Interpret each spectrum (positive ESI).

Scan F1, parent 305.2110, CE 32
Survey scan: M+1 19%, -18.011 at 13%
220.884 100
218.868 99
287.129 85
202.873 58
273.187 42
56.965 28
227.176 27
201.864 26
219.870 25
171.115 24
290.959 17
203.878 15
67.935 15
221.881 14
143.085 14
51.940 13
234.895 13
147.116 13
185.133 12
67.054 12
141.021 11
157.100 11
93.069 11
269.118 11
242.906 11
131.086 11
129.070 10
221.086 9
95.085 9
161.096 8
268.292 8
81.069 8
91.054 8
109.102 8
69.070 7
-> Best ion formula, uncertain: C19H29O3+. This scan alone may not settle the call. Eluted at 677 s.

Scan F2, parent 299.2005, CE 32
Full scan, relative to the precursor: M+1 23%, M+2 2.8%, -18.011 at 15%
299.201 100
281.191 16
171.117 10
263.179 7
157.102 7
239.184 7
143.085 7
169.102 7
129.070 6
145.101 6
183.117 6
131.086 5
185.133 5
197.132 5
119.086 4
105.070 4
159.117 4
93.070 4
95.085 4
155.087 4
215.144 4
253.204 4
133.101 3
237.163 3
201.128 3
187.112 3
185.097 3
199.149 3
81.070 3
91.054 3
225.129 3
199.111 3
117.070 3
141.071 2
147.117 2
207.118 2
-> Losses from the precursor: H2O to 281.191, 2 H2O to 263.179. Composition C20H27O2+; not identified further. Confidence 1.00. Eluted at 677 s.

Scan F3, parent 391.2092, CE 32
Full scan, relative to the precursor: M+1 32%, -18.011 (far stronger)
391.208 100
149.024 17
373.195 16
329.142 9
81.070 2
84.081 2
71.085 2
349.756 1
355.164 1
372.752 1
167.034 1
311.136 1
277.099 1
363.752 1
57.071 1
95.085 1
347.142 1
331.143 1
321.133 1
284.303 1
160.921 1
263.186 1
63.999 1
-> Small ions: 95.085 C7H11+, 84.081 C5H10N+, 81.070 C6H9+, 71.085 C5H11+. No confident formula. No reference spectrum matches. Eluted at 677 s.

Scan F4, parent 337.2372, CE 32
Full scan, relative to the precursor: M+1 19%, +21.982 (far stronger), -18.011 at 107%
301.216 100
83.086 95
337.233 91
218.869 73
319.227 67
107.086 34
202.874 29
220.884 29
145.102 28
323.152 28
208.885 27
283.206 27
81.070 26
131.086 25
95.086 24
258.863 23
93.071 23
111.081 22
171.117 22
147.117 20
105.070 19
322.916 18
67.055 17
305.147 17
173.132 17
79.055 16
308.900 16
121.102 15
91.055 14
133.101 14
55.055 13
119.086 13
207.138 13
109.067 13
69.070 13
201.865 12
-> Losses from the precursor: H2O to 319.227, 2 H2O to 301.216, 3 H2O to 283.206. Small ions: 145.102 C11H13+, 131.086 C10H11+, 107.086 C8H11+, 83.086 C6H11+, 81.070 C6H9+. No confident formula. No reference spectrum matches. Eluted at 676 s.

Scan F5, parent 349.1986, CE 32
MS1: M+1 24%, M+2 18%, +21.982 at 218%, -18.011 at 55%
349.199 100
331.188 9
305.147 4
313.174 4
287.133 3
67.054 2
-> Losses from the precursor: H2O to 331.188. Fragments: 331.188 C18H28NaO4+, 67.054 C5H7+. Best ion formula, uncertain: C18H30NaO5+. Eluted at 678 s.

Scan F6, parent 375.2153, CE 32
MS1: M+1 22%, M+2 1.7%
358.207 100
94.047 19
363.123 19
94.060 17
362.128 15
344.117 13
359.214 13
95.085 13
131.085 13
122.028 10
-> Composition C20H32NaO5+; not identified further. This scan alone may not settle the call. Much of the strong signal is not assigned to this ion. Eluted at 677 s.

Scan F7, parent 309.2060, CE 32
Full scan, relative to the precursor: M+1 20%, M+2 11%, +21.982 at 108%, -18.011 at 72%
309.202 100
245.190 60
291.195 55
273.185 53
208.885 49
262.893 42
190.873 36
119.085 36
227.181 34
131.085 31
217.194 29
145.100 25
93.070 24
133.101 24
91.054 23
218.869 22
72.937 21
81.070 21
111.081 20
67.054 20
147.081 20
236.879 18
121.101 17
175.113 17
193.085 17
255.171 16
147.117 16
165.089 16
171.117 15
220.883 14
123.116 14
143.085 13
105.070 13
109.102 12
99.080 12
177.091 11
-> Losses from the precursor: H2O to 291.195, 2 H2O to 273.185, CH2O2 + H2O to 245.190. Tentative formulas, best first: C18H29O4+ (60% of fragment height). If C18H29O4+: fragment formulas: 291.195 C18H27O3+, 245.190 C17H25O+. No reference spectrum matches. Eluted at 678 s.

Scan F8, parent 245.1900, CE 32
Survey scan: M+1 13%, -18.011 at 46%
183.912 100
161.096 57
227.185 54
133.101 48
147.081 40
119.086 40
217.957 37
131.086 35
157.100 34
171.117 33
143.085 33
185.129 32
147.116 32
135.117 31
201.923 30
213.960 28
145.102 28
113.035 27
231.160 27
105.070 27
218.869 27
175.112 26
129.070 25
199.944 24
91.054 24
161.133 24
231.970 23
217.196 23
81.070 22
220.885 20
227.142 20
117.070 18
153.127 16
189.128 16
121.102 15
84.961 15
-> Losses from the precursor: C4H8 to 189.128. Small ions: 171.117 C13H15+, 143.085 C11H11+, 133.101 C10H13+, 131.086 C10H11+, 119.086 C9H11+. No confident formula. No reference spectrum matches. Eluted at 677 s.

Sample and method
Species: Homo sapiens
MS platform: Thermo Q Exactive HF-X Orbitrap
Study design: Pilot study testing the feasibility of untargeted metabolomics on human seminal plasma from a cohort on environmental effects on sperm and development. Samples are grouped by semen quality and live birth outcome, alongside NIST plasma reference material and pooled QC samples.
Run details: clinical group: low semen quality; birth outcome: Not-live birth; material: seminal plasma; seminal quality: LSQ
Study: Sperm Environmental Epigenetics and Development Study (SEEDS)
